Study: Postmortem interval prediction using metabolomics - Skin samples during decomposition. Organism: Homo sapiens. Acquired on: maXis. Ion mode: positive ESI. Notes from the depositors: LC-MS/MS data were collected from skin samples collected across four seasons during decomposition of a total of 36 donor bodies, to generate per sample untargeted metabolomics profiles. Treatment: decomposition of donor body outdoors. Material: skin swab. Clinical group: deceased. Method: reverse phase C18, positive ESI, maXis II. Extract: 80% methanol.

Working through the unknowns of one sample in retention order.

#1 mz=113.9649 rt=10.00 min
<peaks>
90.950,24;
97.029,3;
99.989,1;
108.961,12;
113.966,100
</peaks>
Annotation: Probably not a sample metabolite as such: iron adduct ion, FeC2H4NO+. A better scan would help confirm this.

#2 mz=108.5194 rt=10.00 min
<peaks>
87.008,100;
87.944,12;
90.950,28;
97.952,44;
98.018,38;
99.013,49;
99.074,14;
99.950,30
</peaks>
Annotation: Reads as inorganic or metal-containing ion. A better scan would help confirm this.

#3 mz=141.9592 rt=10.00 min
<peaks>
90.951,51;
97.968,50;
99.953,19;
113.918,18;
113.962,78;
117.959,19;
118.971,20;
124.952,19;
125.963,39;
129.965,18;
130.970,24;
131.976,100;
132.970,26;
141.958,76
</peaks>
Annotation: Reads as inorganic or metal-containing ion. A better scan would help confirm this.
